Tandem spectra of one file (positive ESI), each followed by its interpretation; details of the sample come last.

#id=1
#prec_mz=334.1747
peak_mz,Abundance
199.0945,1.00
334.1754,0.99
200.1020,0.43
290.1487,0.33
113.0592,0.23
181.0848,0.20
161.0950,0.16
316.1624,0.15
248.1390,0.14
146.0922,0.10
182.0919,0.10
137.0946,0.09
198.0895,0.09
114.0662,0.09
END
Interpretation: Best ion formula, uncertain: C17H24N3O4+. This spectrum alone may not be enough to confirm it. Confidence 0.70. Observed at 2.8 min.
Candidates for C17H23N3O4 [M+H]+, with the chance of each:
  0.12 Ala-Phe-Pro, CC(N)C(=O)NC(Cc1ccccc1)C(=O)N1CCCC1C(=O)O
  0.03 Ala-Pro-Phe, CC(N)C(=O)N1CCCC1C(=O)NC(Cc1ccccc1)C(=O)O
  0.85 other

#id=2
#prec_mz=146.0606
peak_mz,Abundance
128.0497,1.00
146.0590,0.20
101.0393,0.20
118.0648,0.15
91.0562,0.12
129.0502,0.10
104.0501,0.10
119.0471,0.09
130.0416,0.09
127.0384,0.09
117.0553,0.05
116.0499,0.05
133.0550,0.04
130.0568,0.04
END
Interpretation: Precursor loses H2O to 128.0497, CO to 118.0648, CH3NO to 101.0393. Best ion formula, uncertain: C9H8NO+. A better scan would help confirm this. Confidence 0.77. Observed at 2.8 min.

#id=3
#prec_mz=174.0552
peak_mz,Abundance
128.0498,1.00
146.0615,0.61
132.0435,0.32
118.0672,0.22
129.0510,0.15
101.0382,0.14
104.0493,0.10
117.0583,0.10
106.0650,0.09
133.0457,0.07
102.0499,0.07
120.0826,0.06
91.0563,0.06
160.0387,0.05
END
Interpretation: Precursor loses CO to 146.0615, CH2O2 to 128.0498. Best ion formula, uncertain: C10H8NO2+. This ion alone may not settle the call. Confidence 0.56. Observed at 2.9 min.

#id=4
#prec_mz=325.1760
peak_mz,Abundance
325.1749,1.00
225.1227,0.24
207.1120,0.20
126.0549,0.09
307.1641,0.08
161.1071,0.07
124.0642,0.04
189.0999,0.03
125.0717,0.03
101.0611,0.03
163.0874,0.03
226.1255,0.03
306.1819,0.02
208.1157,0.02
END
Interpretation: C16H25N2O5+; most likely C16H24N2O5 as [M+H]+. No structure assigned. A better scan would help confirm this. Confidence 0.71. Observed at 2.9 min.

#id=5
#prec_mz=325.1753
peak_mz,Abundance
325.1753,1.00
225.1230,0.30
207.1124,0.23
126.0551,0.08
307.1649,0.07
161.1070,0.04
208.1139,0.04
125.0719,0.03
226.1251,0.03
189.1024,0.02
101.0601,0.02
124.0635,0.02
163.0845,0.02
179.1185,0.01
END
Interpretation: Precursor loses H2O to 307.1649. C16H25N2O5+; most likely C16H24N2O5 as [M+H]+. No structure assigned. A better scan would help confirm this. Confidence 0.74. Observed at 2.9 min.

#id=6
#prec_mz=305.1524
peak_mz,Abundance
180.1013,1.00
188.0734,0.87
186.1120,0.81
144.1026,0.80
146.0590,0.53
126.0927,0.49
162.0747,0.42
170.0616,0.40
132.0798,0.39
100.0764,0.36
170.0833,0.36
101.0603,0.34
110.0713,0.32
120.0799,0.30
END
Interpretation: Small ions: 144.1026 C7H14NO2+, 101.0603 C5H9O2+, 100.0764 C5H10NO+. Tentative formulas, best first: C13H25N2O4S+ (82% of fragment height). Observed at 2.9 min.

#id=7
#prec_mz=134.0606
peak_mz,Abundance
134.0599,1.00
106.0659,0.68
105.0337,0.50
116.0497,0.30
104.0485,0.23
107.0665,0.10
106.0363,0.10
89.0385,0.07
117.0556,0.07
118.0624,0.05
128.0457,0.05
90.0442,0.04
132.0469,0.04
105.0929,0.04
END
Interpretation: Precursor loses H2O to 116.0497, CO to 106.0659, CH3NO to 89.0385. Small ions: 116.0497 C8H6N+, 106.0659 C7H8N+, 89.0385 C7H5+. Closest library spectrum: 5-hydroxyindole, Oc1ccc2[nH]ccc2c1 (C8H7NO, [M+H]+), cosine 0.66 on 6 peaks; too weak to name it. Observed at 2.9 min.

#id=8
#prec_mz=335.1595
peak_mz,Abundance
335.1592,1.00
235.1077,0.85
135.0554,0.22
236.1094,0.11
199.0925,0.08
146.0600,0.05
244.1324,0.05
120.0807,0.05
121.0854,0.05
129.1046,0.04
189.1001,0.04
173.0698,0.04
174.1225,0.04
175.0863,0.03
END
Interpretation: C17H23N2O5+; most likely C17H22N2O5 as [M+H]+. No structure assigned. Confidence 0.83. Observed at 2.9 min.

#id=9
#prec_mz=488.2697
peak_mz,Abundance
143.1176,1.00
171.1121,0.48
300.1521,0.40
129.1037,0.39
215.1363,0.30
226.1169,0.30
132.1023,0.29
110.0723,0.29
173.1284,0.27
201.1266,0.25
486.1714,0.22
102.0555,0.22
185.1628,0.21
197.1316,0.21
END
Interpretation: C21H38N5O8+; most likely C21H37N5O8 as [M+H]+. No structure assigned. A better scan would help confirm this. Confidence 0.91. Observed at 2.9 min.

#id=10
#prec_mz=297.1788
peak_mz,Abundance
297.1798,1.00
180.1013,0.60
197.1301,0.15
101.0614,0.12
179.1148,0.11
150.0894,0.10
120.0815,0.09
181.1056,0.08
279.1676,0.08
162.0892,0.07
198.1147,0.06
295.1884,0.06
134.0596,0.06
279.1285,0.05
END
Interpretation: Precursor loses H2O to 279.1676. C15H25N2O4+; most likely C15H24N2O4 as [M+H]+. No structure assigned. A better scan would help confirm this. Confidence 0.76. Observed at 2.9 min.

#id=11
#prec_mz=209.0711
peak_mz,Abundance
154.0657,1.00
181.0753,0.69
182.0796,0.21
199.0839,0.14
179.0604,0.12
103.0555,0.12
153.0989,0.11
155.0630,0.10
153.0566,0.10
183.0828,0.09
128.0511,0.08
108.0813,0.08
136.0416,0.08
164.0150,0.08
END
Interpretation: Precursor loses CH2O to 179.0604. The ion is C13H9N2O+. A better scan would help confirm this. Confidence 0.97. Observed at 3.0 min.

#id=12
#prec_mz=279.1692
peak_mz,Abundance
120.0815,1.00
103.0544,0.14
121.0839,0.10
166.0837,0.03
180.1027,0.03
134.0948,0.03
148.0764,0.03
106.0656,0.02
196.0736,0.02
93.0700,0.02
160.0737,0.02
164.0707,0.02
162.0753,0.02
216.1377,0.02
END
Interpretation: Tentatively 2-[[(2S)-2-amino-3-phenylpropanoyl]amino]hexanoic acid, CCCCC(NC(=O)C(N)Cc1ccccc1)C(=O)O or a related isomer (C15H22N2O3, [M+H]+). Confidence 0.52. Observed at 3.0 min.

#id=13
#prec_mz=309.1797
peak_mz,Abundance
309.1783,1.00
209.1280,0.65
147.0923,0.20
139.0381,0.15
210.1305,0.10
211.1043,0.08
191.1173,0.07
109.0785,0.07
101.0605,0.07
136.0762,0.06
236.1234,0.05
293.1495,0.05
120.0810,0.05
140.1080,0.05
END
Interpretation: Best ion formula, uncertain: C16H25N2O4+. Confidence 0.67. Observed at 3.0 min.

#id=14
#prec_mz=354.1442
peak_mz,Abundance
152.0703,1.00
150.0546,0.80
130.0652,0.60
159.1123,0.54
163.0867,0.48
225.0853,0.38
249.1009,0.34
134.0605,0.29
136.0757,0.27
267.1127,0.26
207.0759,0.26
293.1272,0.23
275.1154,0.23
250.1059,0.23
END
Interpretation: Likely metal adduct ion. Confidence 0.52. Observed at 3.0 min.

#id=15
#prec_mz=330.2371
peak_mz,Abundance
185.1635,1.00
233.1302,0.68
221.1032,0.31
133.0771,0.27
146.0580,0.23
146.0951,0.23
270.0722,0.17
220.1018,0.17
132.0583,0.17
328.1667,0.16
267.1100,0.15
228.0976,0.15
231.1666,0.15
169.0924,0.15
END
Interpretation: Best ion formula, uncertain: C16H32N3O4+. A better scan would help confirm this. Much of the strong signal is not assigned to this ion. Observed at 3.0 min.

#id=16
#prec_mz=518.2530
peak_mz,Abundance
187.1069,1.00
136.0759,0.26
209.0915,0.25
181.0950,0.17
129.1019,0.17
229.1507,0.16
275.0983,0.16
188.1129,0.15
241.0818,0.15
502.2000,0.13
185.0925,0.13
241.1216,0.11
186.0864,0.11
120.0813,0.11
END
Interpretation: Small ions: 136.0759 C8H10NO+, 120.0813 C8H10N+. Often a marker: 136.0759 (tyrosine immonium); isomers are possible. Observed at 3.1 min.

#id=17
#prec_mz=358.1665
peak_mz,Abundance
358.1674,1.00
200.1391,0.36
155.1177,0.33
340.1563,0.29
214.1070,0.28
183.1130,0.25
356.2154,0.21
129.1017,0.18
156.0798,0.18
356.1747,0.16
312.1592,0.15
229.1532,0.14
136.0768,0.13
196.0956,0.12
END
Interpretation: Precursor loses H2O to 340.1563. Best ion formula, uncertain: C18H21FN5O2+. Confidence 0.57. Observed at 3.1 min.

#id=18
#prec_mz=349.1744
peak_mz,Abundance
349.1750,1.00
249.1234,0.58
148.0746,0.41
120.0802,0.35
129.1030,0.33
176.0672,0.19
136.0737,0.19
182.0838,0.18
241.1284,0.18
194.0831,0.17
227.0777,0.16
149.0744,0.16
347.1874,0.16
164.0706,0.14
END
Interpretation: Best ion formula, uncertain: C18H25N2O5+. A better scan would help confirm this. Confidence 0.67. Observed at 3.2 min.

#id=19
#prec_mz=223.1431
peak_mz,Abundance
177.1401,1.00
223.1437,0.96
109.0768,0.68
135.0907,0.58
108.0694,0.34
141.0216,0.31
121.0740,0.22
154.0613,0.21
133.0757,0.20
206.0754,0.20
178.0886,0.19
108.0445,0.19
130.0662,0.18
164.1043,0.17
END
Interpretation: The ion is C12H19N2O2+. Observed at 3.2 min.

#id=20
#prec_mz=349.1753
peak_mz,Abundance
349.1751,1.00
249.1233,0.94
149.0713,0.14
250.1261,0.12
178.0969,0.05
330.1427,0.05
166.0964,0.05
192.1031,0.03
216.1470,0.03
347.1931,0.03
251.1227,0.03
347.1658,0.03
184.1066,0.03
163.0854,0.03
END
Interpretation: C18H25N2O5+; most likely C18H24N2O5 as [M+H]+. No structure assigned. A better scan would help confirm this. Confidence 0.77. Observed at 3.3 min.

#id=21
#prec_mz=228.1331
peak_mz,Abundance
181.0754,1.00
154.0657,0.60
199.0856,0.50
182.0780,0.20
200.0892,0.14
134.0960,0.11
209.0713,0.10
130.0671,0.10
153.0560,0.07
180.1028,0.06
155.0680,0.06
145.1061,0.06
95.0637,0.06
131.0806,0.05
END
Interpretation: Small ions: 131.0806 C5H11N2O2+. Observed at 3.3 min.

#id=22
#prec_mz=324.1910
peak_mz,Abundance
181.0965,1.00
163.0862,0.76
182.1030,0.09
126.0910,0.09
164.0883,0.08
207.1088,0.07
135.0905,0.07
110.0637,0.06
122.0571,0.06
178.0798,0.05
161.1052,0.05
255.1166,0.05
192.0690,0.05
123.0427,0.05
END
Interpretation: Best ion formula, uncertain: C16H26N3O4+. A better scan would help confirm this. Confidence 0.75. Observed at 3.3 min.

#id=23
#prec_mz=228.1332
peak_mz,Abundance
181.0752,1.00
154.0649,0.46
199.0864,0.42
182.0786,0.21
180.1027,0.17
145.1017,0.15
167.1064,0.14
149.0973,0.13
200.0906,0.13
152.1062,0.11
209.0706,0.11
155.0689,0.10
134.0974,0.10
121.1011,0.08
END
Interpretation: Unknown. Observed at 3.3 min.

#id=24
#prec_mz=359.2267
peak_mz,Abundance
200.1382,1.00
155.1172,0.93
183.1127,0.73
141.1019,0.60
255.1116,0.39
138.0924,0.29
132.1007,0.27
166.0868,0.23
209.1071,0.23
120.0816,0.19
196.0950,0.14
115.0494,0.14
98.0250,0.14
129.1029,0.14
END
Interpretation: Tentatively Asn-Ile-Leu, CCC(C)C(NC(=O)C(N)CC(N)=O)C(=O)NC(CC(C)C)C(=O)O or a related isomer (C16H30N4O5, [M+H]+). A better scan would help confirm this. Confidence 0.51. Observed at 3.4 min.

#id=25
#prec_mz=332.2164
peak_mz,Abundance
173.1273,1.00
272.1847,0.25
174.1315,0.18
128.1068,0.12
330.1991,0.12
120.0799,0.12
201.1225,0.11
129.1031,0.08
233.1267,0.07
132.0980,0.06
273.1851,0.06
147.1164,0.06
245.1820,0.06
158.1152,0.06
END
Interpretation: Best ion formula, uncertain: C15H30N3O5+. Confidence 0.68. Observed at 3.4 min.
Candidates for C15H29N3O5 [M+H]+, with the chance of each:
  0.20 Ser-Leu-Leu, CC(C)CC(NC(=O)C(CC(C)C)NC(=O)C(N)CO)C(=O)O
  0.15 Ser-Ile-Ile, CCC(C)C(NC(=O)C(NC(=O)C(N)CO)C(C)CC)C(=O)O
  0.09 Ser-Leu-Ile, CCC(C)C(NC(=O)C(CC(C)C)NC(=O)C(N)CO)C(=O)O
  0.08 Ser-Ile-Leu, CCC(C)C(NC(=O)C(N)CO)C(=O)NC(CC(C)C)C(=O)O
  0.07 Thr-Val-Leu, CC(C)CC(NC(=O)C(NC(=O)C(N)C(C)O)C(C)C)C(=O)O
  0.41 other

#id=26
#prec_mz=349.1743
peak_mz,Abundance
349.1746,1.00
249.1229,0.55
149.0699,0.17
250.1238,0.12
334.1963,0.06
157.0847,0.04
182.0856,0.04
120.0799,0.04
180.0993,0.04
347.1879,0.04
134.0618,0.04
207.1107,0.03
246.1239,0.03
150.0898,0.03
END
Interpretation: Best ion formula, uncertain: C18H25N2O5+. Confidence 0.59. Observed at 3.4 min.

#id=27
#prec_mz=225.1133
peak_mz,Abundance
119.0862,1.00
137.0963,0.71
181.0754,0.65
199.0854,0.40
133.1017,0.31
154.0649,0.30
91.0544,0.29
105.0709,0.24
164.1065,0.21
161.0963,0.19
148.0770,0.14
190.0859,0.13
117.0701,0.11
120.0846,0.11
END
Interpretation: Small ions: 137.0963 C9H13O+, 133.1017 C10H13+, 119.0862 C9H11+. Observed at 3.4 min.

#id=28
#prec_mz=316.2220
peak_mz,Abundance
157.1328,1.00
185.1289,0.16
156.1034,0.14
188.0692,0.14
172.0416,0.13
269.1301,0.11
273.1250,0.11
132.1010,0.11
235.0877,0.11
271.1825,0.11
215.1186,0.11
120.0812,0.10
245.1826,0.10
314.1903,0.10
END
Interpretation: C15H30N3O4+; most likely C15H29N3O4 as [M+H]+. No structure assigned. Confidence 0.81. Observed at 3.5 min.
Candidates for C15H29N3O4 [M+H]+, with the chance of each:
  0.08 Leu-Ala-Leu, CC(C)CC(N)C(=O)NC(C)C(=O)NC(CC(C)C)C(=O)O
  0.06 Ala-Leu-Leu, CC(C)CC(NC(=O)C(CC(C)C)NC(=O)C(C)N)C(=O)O
  0.05 Ala-Ile-Ile, CCC(C)C(NC(=O)C(NC(=O)C(C)N)C(C)CC)C(=O)O
  0.04 Ala-Leu-Ile, CCC(C)C(NC(=O)C(CC(C)C)NC(=O)C(C)N)C(=O)O
  0.77 other

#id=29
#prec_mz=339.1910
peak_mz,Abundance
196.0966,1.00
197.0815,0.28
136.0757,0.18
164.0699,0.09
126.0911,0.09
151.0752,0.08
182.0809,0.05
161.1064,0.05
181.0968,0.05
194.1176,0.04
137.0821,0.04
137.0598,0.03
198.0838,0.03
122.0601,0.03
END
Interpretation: Small ions: 161.1064 C10H13N2+. Tentative formulas, best first: C17H27N2O5+ (90% of fragment height). Observed at 3.6 min.

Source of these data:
Organism or sample type: Homo sapiens
Acquired on: maXis
Material: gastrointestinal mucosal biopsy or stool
Method: aqueous extract, maXis
Dataset: Human dataset
Tags: Human, Gastrointestinal tract
